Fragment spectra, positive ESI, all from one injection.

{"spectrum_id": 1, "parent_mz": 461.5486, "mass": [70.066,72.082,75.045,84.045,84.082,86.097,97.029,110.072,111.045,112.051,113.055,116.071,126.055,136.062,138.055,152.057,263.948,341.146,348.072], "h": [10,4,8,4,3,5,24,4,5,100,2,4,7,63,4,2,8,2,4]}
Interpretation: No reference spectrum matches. No confident formula. Small ions: 112.051 C4H6N3O+, 111.045 C6H7O2+, 97.029 C5H5O2+, 75.045 C3H7O2+, 70.066 C4H8N+. It comes off at 484 s.

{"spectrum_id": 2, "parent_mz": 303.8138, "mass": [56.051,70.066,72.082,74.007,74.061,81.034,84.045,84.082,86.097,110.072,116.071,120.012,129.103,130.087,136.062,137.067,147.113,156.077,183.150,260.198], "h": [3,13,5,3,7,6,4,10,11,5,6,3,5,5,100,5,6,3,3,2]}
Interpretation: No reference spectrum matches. No confident formula. Small ions: 86.097 C5H12N+, 84.082 C5H10N+, 81.034 C5H5O+, 74.061 C3H8NO+, 70.066 C4H8N+. It comes off at 488 s.

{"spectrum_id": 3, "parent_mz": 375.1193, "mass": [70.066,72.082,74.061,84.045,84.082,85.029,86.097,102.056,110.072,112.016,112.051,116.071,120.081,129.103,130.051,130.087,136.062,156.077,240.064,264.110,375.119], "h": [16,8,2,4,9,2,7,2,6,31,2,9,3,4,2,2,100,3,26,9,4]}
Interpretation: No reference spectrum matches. No confident formula. Small ions: 116.071 C5H10NO2+, 110.072 C5H8N3+, 86.097 C5H12N+, 84.082 C5H10N+, 72.082 C4H10N+, 70.066 C4H8N+. Commonly read as 70.066 (proline immonium), though other structures fit. It comes off at 461 s.

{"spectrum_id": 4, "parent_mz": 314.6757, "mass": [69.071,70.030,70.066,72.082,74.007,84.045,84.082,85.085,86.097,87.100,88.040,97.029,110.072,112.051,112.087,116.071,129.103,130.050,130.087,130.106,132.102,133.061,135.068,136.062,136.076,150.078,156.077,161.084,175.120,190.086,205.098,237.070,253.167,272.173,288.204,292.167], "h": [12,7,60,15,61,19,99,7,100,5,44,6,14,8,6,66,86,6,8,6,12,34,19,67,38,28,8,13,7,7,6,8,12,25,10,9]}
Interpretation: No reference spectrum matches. No confident formula. Small ions: 112.087 C5H10N3+, 112.051 C4H6N3O+, 110.072 C5H8N3+, 97.029 C5H5O2+, 88.040 C3H6NO2+, 86.097 C5H12N+, 84.082 C5H10N+, 84.045 C4H6NO+, 72.082 C4H10N+, 70.066 C4H8N+, 70.030 C3H4NO+, 69.071 C5H9+. Commonly read as 86.097 (leucine or isoleucine immonium), 84.082 (lysine or pipecolate immonium), 84.045 (glutamate or glutamine fragment), though other structures fit. It comes off at 466 s.

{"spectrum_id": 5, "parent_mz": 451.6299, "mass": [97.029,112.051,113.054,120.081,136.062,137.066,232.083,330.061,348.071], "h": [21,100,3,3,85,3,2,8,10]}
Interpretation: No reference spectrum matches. No confident formula. Small ions: 112.051 C4H6N3O+, 97.029 C5H5O2+. It comes off at 473 s.

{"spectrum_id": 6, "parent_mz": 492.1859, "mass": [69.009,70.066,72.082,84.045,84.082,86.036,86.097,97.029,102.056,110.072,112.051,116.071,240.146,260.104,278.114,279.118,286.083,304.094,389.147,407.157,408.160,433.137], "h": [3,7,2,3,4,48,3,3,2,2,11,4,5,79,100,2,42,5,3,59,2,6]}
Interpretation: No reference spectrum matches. No confident formula. Small ions: 112.051 C4H6N3O+, 70.066 C4H8N+. It comes off at 464 s.

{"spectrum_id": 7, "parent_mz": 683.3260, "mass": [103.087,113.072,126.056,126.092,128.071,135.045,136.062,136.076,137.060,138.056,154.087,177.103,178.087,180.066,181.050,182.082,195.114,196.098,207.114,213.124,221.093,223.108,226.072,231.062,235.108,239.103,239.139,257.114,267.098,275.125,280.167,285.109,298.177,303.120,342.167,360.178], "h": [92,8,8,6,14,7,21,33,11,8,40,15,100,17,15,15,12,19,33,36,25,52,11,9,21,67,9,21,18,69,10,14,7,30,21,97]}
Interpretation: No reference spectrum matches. No confident formula. Small ions: 113.072 C5H9N2O+, 103.087 C4H11N2O+. It comes off at 488 s.

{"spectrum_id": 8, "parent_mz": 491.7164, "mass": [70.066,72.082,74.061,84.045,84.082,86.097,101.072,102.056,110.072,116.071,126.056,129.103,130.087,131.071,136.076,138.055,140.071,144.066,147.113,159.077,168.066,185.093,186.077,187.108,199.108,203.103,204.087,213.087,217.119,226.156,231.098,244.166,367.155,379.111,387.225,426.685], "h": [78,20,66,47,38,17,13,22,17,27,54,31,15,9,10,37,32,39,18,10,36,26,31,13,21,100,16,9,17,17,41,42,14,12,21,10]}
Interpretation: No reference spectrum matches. No confident formula. Small ions: 159.077 C6H11N2O3+, 147.113 C6H15N2O2+, 144.066 C6H10NO3+, 116.071 C5H10NO2+, 102.056 C4H8NO2+, 101.072 C4H9N2O+, 86.097 C5H12N+, 84.082 C5H10N+, 84.045 C4H6NO+, 74.061 C3H8NO+, 72.082 C4H10N+, 70.066 C4H8N+. Commonly read as 86.097 (leucine or isoleucine immonium), 84.082 (lysine or pipecolate immonium), 84.045 (glutamate or glutamine fragment), though other structures fit. It comes off at 477 s.

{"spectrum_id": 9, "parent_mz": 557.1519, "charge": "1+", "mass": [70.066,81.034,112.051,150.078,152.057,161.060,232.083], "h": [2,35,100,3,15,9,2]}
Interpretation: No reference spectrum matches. Candidate ion formulas, none certain: C19H26N8O10P+ (score 0.11, explains 96%). Small ions: 112.051 C4H6N3O+, 81.034 C5H5O+. It comes off at 473 s.

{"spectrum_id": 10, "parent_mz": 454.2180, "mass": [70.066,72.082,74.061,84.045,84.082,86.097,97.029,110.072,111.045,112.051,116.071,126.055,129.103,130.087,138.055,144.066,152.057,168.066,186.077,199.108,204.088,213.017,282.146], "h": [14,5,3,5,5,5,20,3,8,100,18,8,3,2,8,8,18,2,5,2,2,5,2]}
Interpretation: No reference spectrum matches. No confident formula. Small ions: 144.066 C6H10NO3+, 116.071 C5H10NO2+, 112.051 C4H6N3O+, 111.045 C6H7O2+, 97.029 C5H5O2+, 84.082 C5H10N+, 72.082 C4H10N+, 70.066 C4H8N+. It comes off at 478 s.

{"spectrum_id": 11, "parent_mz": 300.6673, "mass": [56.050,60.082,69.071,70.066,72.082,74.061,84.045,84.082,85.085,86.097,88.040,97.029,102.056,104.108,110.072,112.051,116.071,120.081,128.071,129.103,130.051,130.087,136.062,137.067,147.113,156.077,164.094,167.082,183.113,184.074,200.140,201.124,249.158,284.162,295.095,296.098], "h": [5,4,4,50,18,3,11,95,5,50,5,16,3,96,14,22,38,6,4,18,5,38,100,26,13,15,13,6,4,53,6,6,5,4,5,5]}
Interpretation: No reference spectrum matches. No confident formula. Small ions: 97.029 C5H5O2+, 88.040 C3H6NO2+, 86.097 C5H12N+, 84.082 C5H10N+, 84.045 C4H6NO+, 72.082 C4H10N+, 70.066 C4H8N+. Commonly read as 84.082 (lysine or pipecolate immonium), 70.066 (proline immonium), though other structures fit. It comes off at 481 s.

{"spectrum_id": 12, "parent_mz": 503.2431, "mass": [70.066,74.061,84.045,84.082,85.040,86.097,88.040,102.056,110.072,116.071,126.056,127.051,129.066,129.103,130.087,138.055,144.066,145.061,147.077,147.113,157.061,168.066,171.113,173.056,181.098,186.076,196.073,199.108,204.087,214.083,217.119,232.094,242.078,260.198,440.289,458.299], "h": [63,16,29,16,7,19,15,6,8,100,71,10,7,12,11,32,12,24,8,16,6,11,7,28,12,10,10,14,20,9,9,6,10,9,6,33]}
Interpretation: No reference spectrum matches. Candidate ion formulas, none certain: C23H39N2O8S+ (score 0.18, explains 94%). Small ions: 173.056 C6H9N2O4+, 157.061 C6H9N2O3+, 147.113 C6H15N2O2+, 147.077 C5H11N2O3+, 145.061 C5H9N2O3+, 144.066 C6H10NO3+, 129.066 C5H9N2O2+, 127.051 C5H7N2O2+, 116.071 C5H10NO2+, 110.072 C5H8N3+, 102.056 C4H8NO2+, 88.040 C3H6NO2+, 86.097 C5H12N+, 85.040 C3H5N2O+, 84.082 C5H10N+, 84.045 C4H6NO+, 74.061 C3H8NO+, 70.066 C4H8N+. Commonly read as 86.097 (leucine or isoleucine immonium), 84.082 (lysine or pipecolate immonium), 84.045 (glutamate or glutamine fragment), though other structures fit. It comes off at 463 s.

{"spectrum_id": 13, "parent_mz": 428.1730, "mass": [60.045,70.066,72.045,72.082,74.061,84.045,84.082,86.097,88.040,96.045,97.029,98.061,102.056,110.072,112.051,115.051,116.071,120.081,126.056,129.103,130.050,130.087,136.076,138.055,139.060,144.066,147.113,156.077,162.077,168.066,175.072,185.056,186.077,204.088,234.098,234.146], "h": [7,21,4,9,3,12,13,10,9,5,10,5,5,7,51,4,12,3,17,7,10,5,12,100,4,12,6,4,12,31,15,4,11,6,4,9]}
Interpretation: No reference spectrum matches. No confident formula. Small ions: 147.113 C6H15N2O2+, 144.066 C6H10NO3+, 130.050 C5H8NO3+, 116.071 C5H10NO2+, 112.051 C4H6N3O+, 110.072 C5H8N3+, 98.061 C5H8NO+, 97.029 C5H5O2+, 88.040 C3H6NO2+, 86.097 C5H12N+, 84.082 C5H10N+, 84.045 C4H6NO+, 72.082 C4H10N+, 70.066 C4H8N+, 60.045 C2H6NO+. Commonly read as 70.066 (proline immonium), though other structures fit. It comes off at 461 s.

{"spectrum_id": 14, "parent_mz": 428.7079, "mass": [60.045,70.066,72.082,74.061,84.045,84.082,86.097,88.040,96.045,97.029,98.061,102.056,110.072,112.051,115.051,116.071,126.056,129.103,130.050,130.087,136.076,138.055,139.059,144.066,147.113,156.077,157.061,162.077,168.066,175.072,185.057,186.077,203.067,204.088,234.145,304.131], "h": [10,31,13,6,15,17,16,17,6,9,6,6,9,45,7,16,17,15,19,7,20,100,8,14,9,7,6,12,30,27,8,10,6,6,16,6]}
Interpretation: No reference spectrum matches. No confident formula. Small ions: 157.061 C6H9N2O3+, 156.077 C6H10N3O2+, 147.113 C6H15N2O2+, 144.066 C6H10NO3+, 130.050 C5H8NO3+, 116.071 C5H10NO2+, 115.051 C4H7N2O2+, 112.051 C4H6N3O+, 102.056 C4H8NO2+, 98.061 C5H8NO+, 97.029 C5H5O2+, 96.045 C5H6NO+, 88.040 C3H6NO2+, 86.097 C5H12N+, 84.082 C5H10N+, 84.045 C4H6NO+, 74.061 C3H8NO+, 72.082 C4H10N+, 70.066 C4H8N+, 60.045 C2H6NO+. Commonly read as 86.097 (leucine or isoleucine immonium), 84.082 (lysine or pipecolate immonium), 84.045 (glutamate or glutamine fragment), though other structures fit. It comes off at 461 s.

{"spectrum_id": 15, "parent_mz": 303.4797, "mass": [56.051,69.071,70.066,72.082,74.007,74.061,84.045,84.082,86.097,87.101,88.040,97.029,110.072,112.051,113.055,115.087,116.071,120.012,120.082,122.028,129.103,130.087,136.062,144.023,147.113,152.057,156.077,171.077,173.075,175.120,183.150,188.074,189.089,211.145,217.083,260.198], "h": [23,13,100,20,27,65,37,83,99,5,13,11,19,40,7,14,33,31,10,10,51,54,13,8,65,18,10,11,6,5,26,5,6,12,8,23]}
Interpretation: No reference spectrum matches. No confident formula. Small ions: 97.029 C5H5O2+, 88.040 C3H6NO2+, 86.097 C5H12N+, 84.082 C5H10N+, 84.045 C4H6NO+, 74.061 C3H8NO+, 72.082 C4H10N+, 70.066 C4H8N+, 69.071 C5H9+, 56.051 C3H6N+. Commonly read as 84.082 (lysine or pipecolate immonium), 84.045 (glutamate or glutamine fragment), 70.066 (proline immonium), though other structures fit. It comes off at 484 s.

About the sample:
Organism or sample type: Mus musculus
Mass spectrometer: Q-Exactive
Study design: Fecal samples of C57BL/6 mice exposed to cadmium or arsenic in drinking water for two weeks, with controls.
Strain: C57BL/6
Time: 2 weeks exposure
Method: nanoLC Q-Exactive positive DDA
Material: feces
Medium: drinking water
Title: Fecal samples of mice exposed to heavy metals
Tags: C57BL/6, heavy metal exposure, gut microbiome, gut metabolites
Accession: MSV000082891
